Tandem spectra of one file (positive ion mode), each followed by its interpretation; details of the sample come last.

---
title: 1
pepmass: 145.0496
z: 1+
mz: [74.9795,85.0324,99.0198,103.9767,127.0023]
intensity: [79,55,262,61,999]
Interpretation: Best ion formula, uncertain: C6H9O4+. This scan alone may not settle the call. Much of the strong signal is not assigned to this ion. Retention 15.3 min. Collision energy 35.

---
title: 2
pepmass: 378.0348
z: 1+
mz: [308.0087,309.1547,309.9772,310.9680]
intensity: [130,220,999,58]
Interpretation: Reads as inorganic or metal-containing ion. (p = 0.80). Retention 15.6 min. Collision energy 35.

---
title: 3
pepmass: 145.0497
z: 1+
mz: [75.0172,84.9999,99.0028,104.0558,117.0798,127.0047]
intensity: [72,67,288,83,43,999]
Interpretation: Best ion formula, uncertain: C6H9O4+. This scan alone may not settle the call. Much of the strong signal is not assigned to this ion. Retention 15.4 min. Collision energy 35.

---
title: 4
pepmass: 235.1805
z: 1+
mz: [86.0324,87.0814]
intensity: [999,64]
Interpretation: Best ion formula, uncertain: C14H23N2O+. Much of the strong signal is not assigned to this ion. Retention 15.4 min. Collision energy 35.

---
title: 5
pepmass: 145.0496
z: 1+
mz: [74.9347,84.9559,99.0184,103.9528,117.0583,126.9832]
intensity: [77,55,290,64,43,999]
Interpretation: Best ion formula, uncertain: C6H9O4+. Much of the strong signal is not assigned to this ion. Retention 15.3 min. Collision energy 35.

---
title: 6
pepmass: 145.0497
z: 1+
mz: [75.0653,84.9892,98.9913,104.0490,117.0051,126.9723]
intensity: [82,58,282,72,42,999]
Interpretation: Best ion formula, uncertain: C6H9O4+. This scan alone may not settle the call. Much of the strong signal is not assigned to this ion. Retention 15.4 min. Collision energy 35.

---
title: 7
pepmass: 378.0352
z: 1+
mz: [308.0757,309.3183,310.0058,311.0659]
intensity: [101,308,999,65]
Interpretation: Reads as inorganic or metal-containing ion. This scan alone may not settle the call. (p = 0.78). Retention 15.3 min. Collision energy 35.

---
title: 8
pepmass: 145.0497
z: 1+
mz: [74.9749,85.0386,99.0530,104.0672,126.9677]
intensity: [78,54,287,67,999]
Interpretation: Best ion formula, uncertain: C6H9O4+. This scan alone may not settle the call. Much of the strong signal is not assigned to this ion. Retention 15.3 min. Collision energy 35.

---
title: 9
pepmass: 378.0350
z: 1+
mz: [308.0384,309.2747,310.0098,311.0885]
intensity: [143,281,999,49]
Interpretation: Reads as inorganic or metal-containing ion. This scan alone may not settle the call. (p = 0.78). Retention 15.5 min. Collision energy 35.

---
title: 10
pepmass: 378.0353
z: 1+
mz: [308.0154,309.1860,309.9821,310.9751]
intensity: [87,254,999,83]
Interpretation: Reads as inorganic or metal-containing ion. This scan alone may not settle the call. (p = 0.78). Retention 15.4 min. Collision energy 35.

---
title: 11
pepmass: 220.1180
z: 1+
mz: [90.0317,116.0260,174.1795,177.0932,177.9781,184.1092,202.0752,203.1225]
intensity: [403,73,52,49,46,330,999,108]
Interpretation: Best ion formula, uncertain: C9H18NO5+. This scan alone may not settle the call. Much of the strong signal is not assigned to this ion. Retention 15.2 min. Collision energy 35.

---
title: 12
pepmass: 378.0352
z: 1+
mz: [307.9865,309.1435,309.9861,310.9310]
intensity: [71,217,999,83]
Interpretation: Reads as inorganic or metal-containing ion. This scan alone may not settle the call. (p = 0.78). Retention 15.5 min. Collision energy 35.

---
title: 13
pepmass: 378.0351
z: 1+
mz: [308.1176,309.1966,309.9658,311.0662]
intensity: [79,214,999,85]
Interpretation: Reads as inorganic or metal-containing ion. This scan alone may not settle the call. (p = 0.78). Retention 15.4 min. Collision energy 35.

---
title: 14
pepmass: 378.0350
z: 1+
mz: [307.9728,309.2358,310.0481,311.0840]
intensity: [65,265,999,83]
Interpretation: Reads as inorganic or metal-containing ion. This scan alone may not settle the call. (p = 0.78). Retention 15.3 min. Collision energy 35.

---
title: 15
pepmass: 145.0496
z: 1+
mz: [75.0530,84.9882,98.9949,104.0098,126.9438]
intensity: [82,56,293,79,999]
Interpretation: Best ion formula, uncertain: C6H9O4+. This scan alone may not settle the call. Much of the strong signal is not assigned to this ion. Retention 15.5 min. Collision energy 35.

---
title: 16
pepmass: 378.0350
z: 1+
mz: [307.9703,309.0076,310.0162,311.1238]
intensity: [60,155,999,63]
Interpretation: Reads as inorganic or metal-containing ion. This scan alone may not settle the call. (p = 0.78). Retention 15.2 min. Collision energy 35.

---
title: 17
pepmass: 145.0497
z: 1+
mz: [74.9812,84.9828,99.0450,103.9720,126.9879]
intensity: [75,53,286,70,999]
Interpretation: Best ion formula, uncertain: C6H9O4+. This scan alone may not settle the call. Much of the strong signal is not assigned to this ion. Retention 15.4 min. Collision energy 35.

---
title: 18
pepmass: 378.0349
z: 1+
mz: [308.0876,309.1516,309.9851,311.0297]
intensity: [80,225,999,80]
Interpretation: Reads as inorganic or metal-containing ion. This scan alone may not settle the call. (p = 0.78). Retention 15.2 min. Collision energy 35.

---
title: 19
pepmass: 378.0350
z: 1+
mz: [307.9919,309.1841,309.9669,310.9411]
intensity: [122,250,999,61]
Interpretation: Reads as inorganic or metal-containing ion. This scan alone may not settle the call. (p = 0.78). Retention 15.4 min. Collision energy 35.

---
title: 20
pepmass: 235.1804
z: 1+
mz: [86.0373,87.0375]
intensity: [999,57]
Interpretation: Best ion formula, uncertain: C14H23N2O+. Much of the strong signal is not assigned to this ion. Retention 15.6 min. Collision energy 35.

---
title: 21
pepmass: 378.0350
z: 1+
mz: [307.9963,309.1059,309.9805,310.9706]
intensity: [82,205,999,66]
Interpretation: Reads as inorganic or metal-containing ion. This scan alone may not settle the call. (p = 0.78). Retention 15.2 min. Collision energy 35.

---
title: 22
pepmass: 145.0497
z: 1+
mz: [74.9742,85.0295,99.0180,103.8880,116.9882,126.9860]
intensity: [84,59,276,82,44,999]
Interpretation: Best ion formula, uncertain: C6H9O4+. Much of the strong signal is not assigned to this ion. Retention 15.5 min. Collision energy 35.

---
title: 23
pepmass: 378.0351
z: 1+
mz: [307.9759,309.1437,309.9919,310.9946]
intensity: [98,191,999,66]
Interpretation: Reads as inorganic or metal-containing ion. This scan alone may not settle the call. (p = 0.78). Retention 15.6 min. Collision energy 35.

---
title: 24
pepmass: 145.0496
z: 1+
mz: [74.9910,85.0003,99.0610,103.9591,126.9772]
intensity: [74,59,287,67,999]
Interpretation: Best ion formula, uncertain: C6H9O4+. This scan alone may not settle the call. Much of the strong signal is not assigned to this ion. Retention 15.2 min. Collision energy 35.

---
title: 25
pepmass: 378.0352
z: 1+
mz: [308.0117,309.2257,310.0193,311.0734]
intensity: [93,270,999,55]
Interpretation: Reads as inorganic or metal-containing ion. This scan alone may not settle the call. (p = 0.78). Retention 15.5 min. Collision energy 35.

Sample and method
Listed for the study as a whole: Jatropha curcas, blank sample
Instrument: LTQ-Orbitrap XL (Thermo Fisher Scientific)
Sample metadata: dev stage: stage 3; organism: Jatropha curcas; isolate: KDRI2022_SE15_JC0003
Title: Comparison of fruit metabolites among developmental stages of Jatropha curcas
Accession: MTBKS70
